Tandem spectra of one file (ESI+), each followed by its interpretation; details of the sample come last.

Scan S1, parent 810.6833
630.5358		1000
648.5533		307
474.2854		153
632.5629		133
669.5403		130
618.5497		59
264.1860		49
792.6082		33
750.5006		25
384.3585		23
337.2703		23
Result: The ion is C48H92NO8+. A better scan would help confirm this. It comes off at 24.2 min.

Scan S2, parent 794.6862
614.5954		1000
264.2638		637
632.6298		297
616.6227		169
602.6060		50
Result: The ion is C48H92NO7+. A better scan would help confirm this. It comes off at 24.4 min.

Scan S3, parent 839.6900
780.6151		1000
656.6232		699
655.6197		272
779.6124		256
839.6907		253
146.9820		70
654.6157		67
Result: Ion formula probably C47H95N2NaO6P+. The selected precursor is its M+2 isotope peak. It comes off at 24.4 min.

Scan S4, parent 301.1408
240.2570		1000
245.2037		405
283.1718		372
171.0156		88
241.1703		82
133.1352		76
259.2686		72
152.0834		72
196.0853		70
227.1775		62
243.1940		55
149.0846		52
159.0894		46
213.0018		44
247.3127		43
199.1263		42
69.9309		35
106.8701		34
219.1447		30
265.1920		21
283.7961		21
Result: Ion formula probably C16H22NaO4+. A better scan would help confirm this. Much of the strong signal is not assigned to this ion. It comes off at 24.7 min.

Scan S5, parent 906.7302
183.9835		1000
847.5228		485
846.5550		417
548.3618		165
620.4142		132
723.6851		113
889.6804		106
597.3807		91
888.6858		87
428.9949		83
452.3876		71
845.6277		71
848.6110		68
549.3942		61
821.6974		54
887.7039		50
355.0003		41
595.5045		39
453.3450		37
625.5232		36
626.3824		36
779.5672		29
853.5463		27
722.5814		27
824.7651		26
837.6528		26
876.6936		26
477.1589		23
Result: Ion formula probably C54H101NO7P+. A better scan would help confirm this. Much of the strong signal is not assigned to this ion. It comes off at 24.8 min.

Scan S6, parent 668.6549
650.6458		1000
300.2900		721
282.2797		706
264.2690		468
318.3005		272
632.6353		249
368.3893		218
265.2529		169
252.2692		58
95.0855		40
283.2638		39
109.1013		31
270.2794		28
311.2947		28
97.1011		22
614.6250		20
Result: Probably Cer 42:0;O3, C42H85NO4, as [M+H]+. It comes off at 24.8 min.
Assigned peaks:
650.6458 = C42H84NO3+ loss of H2O
632.6353 = C42H82NO2+ loss of 2 H2O
368.3893 = C24H50NO+
318.3005 = C18H40NO3+
300.2900 = C18H38NO2+
282.2797 = C18H36NO+
265.2529 = C18H33O+
264.2690 = C18H34N+
252.2692 = C17H34N+
95.0855 = C7H11+

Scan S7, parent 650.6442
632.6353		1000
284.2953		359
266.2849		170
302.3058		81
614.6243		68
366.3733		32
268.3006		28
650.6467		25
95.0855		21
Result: A weak lead: Cer 42:1;O2, C42H83NO3, [M+H]+. It comes off at 24.7 min.
Assigned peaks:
650.6467 = C42H84NO3+ (precursor)
632.6353 = C42H82NO2+ loss of H2O
614.6243 = C42H80NO+ loss of 2 H2O
302.3058 = C18H40NO2+
284.2953 = C18H38NO+
266.2849 = C18H36N+

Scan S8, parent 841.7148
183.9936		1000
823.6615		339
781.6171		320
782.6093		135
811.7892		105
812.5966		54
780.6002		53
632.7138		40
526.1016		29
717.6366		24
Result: Ion formula probably C49H98N2O6P+. A better scan would help confirm this. It comes off at 24.2 min.

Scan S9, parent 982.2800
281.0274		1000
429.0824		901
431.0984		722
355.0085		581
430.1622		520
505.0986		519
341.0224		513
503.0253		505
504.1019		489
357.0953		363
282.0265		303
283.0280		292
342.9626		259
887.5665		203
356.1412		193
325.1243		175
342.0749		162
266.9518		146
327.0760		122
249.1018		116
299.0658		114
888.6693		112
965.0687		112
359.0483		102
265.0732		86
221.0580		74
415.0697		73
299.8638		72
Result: Ion formula probably C43H52NO25+. A better scan would help confirm this. It comes off at 24.6 min.
Assigned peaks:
505.0986 = C23H21O13+
431.0984 = C21H19O10+
430.1622 = C23H26O8+•
429.0824 = C21H17O10+
356.1412 = C24H20O3+•
342.9626 = C4H7O18+
342.0749 = C18H14O7+•

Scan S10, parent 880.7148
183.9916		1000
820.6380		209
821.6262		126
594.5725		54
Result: Ion formula probably C52H99NO7P+. A better scan would help confirm this. It comes off at 24.9 min.
Assigned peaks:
183.9916 = C7H5O4P+•

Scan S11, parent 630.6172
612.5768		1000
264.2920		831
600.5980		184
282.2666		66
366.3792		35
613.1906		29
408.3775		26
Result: The ion is C42H80NO2+. A better scan would help confirm this. Much of the strong signal is not assigned to this ion. It comes off at 24.4 min.

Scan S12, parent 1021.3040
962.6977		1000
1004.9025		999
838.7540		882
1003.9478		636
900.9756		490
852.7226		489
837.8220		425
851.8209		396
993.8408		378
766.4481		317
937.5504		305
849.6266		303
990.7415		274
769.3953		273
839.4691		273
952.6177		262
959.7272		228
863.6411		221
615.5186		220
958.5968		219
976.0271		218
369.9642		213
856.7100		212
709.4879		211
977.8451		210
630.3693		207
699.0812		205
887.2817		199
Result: Ion formula probably C47H54N2NaO22+. Another ion of the same compound would help confirm this. Much of the strong signal is not assigned to this ion. It comes off at 24.6 min.

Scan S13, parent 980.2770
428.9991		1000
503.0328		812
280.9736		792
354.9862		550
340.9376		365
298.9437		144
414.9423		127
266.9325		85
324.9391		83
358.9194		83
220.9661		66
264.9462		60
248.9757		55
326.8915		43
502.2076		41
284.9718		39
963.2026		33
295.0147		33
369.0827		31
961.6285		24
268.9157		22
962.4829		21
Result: Ion C45H51NNaO22+, likely [M+Na]+ of C45H51NO22; structure open. A better scan would help confirm this. It comes off at 24.6 min.
Assigned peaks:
502.2076 = C26H32NO9+
428.9991 = C8H13O20+
358.9194 = CH4NaO20+

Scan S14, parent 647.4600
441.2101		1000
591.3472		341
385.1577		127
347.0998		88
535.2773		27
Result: The ion is C42H64O3P+. A better scan would help confirm this. Much of the strong signal is not assigned to this ion. It comes off at 24.6 min.

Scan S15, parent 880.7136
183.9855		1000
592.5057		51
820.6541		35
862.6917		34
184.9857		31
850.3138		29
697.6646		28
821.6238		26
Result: Ion formula probably C52H99NO7P+. A better scan would help confirm this. Much of the strong signal is not assigned to this ion. It comes off at 24.4 min.

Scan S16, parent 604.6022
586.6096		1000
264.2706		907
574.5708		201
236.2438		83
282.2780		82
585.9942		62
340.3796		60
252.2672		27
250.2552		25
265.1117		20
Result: Ion formula probably C40H78NO2+. It comes off at 24.5 min.

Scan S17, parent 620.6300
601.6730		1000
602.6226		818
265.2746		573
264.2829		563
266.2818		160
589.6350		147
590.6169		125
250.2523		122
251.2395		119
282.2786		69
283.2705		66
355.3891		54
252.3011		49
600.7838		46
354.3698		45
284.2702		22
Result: Reads as inorganic or metal-containing ion. A better scan would help confirm this. It comes off at 25.0 min.

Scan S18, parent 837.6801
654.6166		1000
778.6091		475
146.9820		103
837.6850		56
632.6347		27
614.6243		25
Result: Probably SM 42:1;O2, C47H95N2O6P, as [M+Na]+. It comes off at 24.4 min.
Assigned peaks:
837.6850 = C47H95N2NaO6P+ (precursor)
778.6091 = C44H86NNaO6P+ loss of C3H9N
146.9820 = C2H5NaO4P+

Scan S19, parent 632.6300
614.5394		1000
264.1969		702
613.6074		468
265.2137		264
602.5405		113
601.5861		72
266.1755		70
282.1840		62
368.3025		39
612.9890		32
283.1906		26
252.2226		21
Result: Reads as inorganic or metal-containing ion. A better scan would help confirm this. It comes off at 24.5 min.

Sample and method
Source: Homo sapiens
Instrument: LTQ Velos ETD
Study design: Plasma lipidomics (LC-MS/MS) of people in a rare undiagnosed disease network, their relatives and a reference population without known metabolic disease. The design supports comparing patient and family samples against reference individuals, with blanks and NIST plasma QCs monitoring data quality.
Method: LC-MS/MS lipidomics positive mode
Material: blood plasma
Clinical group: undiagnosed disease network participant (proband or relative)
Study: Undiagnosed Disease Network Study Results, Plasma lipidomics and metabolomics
